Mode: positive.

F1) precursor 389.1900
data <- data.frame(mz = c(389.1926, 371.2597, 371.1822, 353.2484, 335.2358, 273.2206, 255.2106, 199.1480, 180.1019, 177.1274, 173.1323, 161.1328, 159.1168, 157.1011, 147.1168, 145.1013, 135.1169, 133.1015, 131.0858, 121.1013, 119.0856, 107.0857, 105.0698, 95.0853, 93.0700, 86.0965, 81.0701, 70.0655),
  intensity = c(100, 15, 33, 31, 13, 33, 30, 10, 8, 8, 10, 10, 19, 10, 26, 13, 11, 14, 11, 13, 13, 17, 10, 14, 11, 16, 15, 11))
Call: Low-mass fragments fit 173.1323 C13H17+, 161.1328 C12H17+, 159.1168 C12H15+, 157.1011 C12H13+, 147.1168 C11H15+, 145.1013 C11H13+, 135.1169 C10H15+, 133.1015 C10H13+, 131.0858 C10H11+, 121.1013 C9H13+, 119.0856 C9H11+, 107.0857 C8H11+, 105.0698 C8H9+, 95.0853 C7H11+, 93.0700 C7H9+, 86.0965 C5H12N+, 81.0701 C6H9+, 70.0655 C4H8N+. It comes off at 3.0 min.

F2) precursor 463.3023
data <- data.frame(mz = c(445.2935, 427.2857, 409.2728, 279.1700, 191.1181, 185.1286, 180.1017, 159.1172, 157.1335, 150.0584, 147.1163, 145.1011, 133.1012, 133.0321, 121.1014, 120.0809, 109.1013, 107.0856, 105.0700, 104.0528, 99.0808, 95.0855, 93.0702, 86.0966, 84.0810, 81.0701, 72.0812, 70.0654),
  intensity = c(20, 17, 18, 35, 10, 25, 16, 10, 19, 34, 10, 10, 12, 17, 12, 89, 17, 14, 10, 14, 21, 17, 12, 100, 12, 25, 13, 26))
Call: Losses from the precursor: H2O to 445.2935, 3 H2O to 409.2728. Low-mass fragments fit 159.1172 C12H15+, 145.1011 C11H13+, 133.1012 C10H13+, 121.1014 C9H13+, 120.0809 C8H10N+, 109.1013 C8H13+, 107.0856 C8H11+, 105.0700 C8H9+, 95.0855 C7H11+, 93.0702 C7H9+, 86.0966 C5H12N+, 84.0810 C5H10N+, 81.0701 C6H9+, 72.0812 C4H10N+, 70.0654 C4H8N+. It comes off at 3.0 min.

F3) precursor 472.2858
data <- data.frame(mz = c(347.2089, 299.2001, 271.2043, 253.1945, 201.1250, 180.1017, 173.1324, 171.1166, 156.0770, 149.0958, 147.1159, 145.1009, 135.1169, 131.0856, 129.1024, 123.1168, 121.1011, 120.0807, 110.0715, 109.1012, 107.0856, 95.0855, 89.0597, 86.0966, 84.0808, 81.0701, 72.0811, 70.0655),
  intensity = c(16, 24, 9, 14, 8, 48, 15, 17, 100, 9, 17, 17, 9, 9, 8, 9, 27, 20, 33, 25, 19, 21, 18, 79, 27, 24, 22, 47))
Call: Formula candidates: C31H38NO3+ (96% of fragment height). Low-mass fragments fit 173.1324 C13H17+, 171.1166 C13H15+, 145.1009 C11H13+, 135.1169 C10H15+, 131.0856 C10H11+, 123.1168 C9H15+, 121.1011 C9H13+, 120.0807 C8H10N+, 109.1012 C8H13+, 107.0856 C8H11+, 95.0855 C7H11+, 89.0597 C4H9O2+, 86.0966 C5H12N+, 84.0808 C5H10N+, 81.0701 C6H9+, 72.0811 C4H10N+, 70.0655 C4H8N+. It comes off at 3.0 min.

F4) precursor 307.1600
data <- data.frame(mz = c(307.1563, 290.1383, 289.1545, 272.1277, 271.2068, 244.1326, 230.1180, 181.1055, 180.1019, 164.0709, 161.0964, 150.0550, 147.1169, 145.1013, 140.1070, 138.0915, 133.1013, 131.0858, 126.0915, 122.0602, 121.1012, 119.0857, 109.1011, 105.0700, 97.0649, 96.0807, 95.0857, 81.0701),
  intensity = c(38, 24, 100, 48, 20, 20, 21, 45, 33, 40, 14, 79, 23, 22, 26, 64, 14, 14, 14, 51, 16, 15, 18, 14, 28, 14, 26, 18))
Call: Low-mass fragments fit 105.0700 C8H9+, 96.0807 C6H10N+, 95.0857 C7H11+, 81.0701 C6H9+. It comes off at 3.0 min.

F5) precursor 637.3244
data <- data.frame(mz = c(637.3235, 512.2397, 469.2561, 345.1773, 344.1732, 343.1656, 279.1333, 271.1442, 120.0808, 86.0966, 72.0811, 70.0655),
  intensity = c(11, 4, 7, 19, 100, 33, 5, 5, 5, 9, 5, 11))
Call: Ion C34H45N4O8+, likely [2M+H]+ of C17H22N2O4; structure open. Another ion of the same compound would help confirm this. It comes off at 3.0 min.
Annotated peaks: m/z 637.3235 C34H45N4O8+ precursor; m/z 343.1656 C19H23N2O4+; m/z 279.1333 C14H19N2O4+; m/z 271.1442 C16H19N2O2+; m/z 120.0808 C8H10N+; m/z 86.0966 C5H12N+; m/z 72.0811 C4H10N+; m/z 70.0655 C4H8N+

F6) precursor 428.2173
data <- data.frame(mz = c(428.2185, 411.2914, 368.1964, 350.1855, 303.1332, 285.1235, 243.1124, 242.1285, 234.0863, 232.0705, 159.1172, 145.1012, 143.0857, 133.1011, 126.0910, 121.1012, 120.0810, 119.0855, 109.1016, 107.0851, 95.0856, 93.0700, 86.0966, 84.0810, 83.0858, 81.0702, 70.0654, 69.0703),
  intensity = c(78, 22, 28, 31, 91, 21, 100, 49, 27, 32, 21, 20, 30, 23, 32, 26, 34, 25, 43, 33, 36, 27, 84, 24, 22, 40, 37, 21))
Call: Ion formula probably C23H30N3O5+. Another ion of the same compound would help confirm this. It comes off at 3.0 min.
Annotated peaks: m/z 428.2185 C23H30N3O5+ precursor; m/z 368.1964 C21H26N3O3+ (C2H4O2 lost); m/z 350.1855 C21H24N3O2+ (C2H6O3 lost); m/z 303.1332 C16H19N2O4+ (C7H11NO lost); m/z 285.1235 C16H17N2O3+ (C7H13NO2 lost); m/z 243.1124 C14H15N2O2+ (C9H15NO3 lost); m/z 242.1285 C14H16N3O+ (C9H14O4 lost); m/z 234.0863 C11H12N3O3+ (C12H18O2 lost); m/z 232.0705 C11H10N3O3+ (C12H20O2 lost); m/z 159.1172 C12H15+; m/z 145.1012 C11H13+; m/z 143.0857 C11H11+; m/z 133.1011 C10H13+; m/z 126.0910 C7H12NO+; m/z 121.1012 C9H13+; m/z 120.0810 C8H10N+; m/z 119.0855 C9H11+; m/z 109.1016 C8H13+; m/z 107.0851 C8H11+; m/z 95.0856 C7H11+; m/z 93.0700 C7H9+; m/z 86.0966 C5H12N+; m/z 84.0810 C5H10N+; m/z 83.0858 C6H11+; m/z 81.0702 C6H9+; m/z 70.0654 C4H8N+; m/z 69.0703 C5H9+

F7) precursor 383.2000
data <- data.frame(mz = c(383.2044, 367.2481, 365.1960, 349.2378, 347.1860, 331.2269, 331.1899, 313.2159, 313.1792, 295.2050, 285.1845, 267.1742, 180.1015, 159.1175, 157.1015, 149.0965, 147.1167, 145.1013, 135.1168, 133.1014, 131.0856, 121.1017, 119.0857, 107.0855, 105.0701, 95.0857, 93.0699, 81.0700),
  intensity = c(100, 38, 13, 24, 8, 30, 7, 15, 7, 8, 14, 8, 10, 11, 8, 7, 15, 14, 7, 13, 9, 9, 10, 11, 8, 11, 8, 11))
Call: Low-mass fragments fit 159.1175 C12H15+, 157.1015 C12H13+, 147.1167 C11H15+, 145.1013 C11H13+, 135.1168 C10H15+, 133.1014 C10H13+, 131.0856 C10H11+, 121.1017 C9H13+, 119.0857 C9H11+, 107.0855 C8H11+, 105.0701 C8H9+, 95.0857 C7H11+, 93.0699 C7H9+, 81.0700 C6H9+. It comes off at 3.0 min.

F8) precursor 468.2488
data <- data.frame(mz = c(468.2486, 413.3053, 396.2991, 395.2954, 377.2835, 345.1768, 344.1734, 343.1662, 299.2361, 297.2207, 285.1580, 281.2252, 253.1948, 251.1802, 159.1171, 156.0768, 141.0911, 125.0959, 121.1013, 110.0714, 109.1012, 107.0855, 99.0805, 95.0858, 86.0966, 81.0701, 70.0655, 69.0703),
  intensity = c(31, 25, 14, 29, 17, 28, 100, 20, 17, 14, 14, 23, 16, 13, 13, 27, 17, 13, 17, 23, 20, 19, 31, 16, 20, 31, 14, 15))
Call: Formula candidates: C26H34N3O5+ (80% of fragment height). Low-mass fragments fit 159.1171 C12H15+, 121.1013 C9H13+, 109.1012 C8H13+, 107.0855 C8H11+, 95.0858 C7H11+, 86.0966 C5H12N+, 81.0701 C6H9+, 70.0655 C4H8N+, 69.0703 C5H9+. It comes off at 3.0 min.

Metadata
Species: Rattus norvegicus
Mass spectrometer: Q Exactive
Material: feces
Study: ONR RatStudy
